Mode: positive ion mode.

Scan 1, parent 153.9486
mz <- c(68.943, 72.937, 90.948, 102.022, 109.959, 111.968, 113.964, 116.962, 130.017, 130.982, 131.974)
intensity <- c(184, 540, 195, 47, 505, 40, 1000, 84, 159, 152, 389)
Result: Reads as inorganic or metal-containing ion. Retention time: 0.2 min.

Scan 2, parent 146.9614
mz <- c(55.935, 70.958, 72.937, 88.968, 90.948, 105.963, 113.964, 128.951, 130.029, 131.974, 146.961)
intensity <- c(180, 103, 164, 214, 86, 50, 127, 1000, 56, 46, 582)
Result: Reads as inorganic or metal-containing ion. Retention time: 0.3 min.

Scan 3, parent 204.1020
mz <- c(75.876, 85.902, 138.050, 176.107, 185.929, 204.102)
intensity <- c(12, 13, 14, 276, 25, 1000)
assignment <- c(NA, NA, NA, "C11H14NO+", NA, "C12H14NO2+ (precursor)")
Result: Likely formula C12H13NO2 ([M+H]+, ion C12H14NO2+). Retention time: 0.8 min.
Possible structures for C12H13NO2 [M+H]+ (probability): 4-hydroxy-1,2,7-trimethylindole-3-carbaldehyde, Cc1ccc(O)c2c(C=O)c(C)n(C)c12, p=0.12; something else, p=0.88

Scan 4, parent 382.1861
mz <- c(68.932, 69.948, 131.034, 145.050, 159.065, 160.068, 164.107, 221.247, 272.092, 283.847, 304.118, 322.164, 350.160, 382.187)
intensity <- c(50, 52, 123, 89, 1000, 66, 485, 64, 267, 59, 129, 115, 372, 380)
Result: Precursor loses CH4O to 350.160, C2H4O2 to 322.164. Candidate ion formulas, none certain: C19H28NO7+ (68% of fragment height). If C19H28NO7+: fragments: 350.160 C18H24NO6+, 322.164 C17H24NO5+, 304.118 C16H18NO5+, 164.107 C10H14NO+, 159.065 C7H11O4+, 145.050 C6H9O4+, 131.034 C5H7O4+. Retention time: 2.7 min.

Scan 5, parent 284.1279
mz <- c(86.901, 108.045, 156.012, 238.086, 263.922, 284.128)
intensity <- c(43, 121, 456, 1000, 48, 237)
assignment <- c(NA, "C6H6NO+", NA, "C15H12NO2+", NA, "C17H18NO3+ (precursor)")
Result: Likely formula C17H17NO3 ([M+H]+, ion C17H18NO3+). Retention time: 3.2 min.

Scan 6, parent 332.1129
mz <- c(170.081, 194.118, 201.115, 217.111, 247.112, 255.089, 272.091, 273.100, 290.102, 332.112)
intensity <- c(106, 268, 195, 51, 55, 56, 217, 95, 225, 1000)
assignment <- c("C8H12NO3+", NA, "C13H15NO+•", "C13H15NO2+•", NA, "C15H13NO3+•", "C15H14NO4+", "C15H15NO4+•", "C15H16NO5+", "C17H18NO6+ (precursor)")
Result: Ion formula probably C17H18NO6+. Retention time: 3.3 min.

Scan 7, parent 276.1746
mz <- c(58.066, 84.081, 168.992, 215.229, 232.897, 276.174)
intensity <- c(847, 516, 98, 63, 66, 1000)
assignment <- c("C3H8N+", "C5H10N+", NA, NA, NA, "C20H22N+ (precursor)")
Result: Ion formula probably C20H22N+. Retention time: 4.0 min.

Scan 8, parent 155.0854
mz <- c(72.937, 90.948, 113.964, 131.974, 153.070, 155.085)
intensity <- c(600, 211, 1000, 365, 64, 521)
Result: Ion formula probably C12H11+. This ion alone may not settle the call. Much of the strong signal is not assigned to this ion. Retention time: 4.4 min.

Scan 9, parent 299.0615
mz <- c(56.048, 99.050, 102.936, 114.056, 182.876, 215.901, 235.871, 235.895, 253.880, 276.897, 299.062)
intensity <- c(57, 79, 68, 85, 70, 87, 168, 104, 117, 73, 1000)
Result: Reads as inorganic or metal-containing ion. Retention time: 5.9 min.

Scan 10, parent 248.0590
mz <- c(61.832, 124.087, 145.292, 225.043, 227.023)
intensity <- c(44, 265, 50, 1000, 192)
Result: Reads as siloxane background ion. Retention time: 6.8 min.

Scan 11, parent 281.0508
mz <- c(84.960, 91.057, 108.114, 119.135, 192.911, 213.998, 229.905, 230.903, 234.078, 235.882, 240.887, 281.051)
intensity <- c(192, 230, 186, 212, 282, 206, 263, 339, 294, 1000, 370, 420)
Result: Reads as inorganic or metal-containing ion. Retention time: 6.8 min.

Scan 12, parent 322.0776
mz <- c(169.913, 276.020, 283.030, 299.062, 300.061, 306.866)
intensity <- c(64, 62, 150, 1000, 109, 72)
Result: Reads as siloxane background ion. Retention time: 6.8 min.

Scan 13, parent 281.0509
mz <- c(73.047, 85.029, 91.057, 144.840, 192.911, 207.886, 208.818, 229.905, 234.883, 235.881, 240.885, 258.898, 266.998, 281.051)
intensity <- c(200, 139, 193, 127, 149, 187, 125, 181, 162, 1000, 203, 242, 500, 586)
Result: Reads as inorganic or metal-containing ion. Retention time: 7.6 min.

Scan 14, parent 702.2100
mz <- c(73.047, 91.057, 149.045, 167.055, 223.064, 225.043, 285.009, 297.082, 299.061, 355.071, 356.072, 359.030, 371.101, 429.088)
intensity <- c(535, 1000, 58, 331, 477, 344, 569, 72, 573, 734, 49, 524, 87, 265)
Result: Reads as siloxane background ion. Retention time: 9.3 min.

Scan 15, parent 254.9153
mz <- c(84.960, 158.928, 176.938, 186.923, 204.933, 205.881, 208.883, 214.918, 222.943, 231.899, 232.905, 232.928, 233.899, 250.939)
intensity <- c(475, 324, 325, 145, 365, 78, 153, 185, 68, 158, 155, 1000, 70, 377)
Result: Reads as inorganic or metal-containing ion. Retention time: 12.0 min.

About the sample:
Acquired on: Q Exactive
This injection: method: C18 reverse phase, positive ESI, Q Exactive; run type: standard
Project: ABX 3D Mouse Plates 17-21
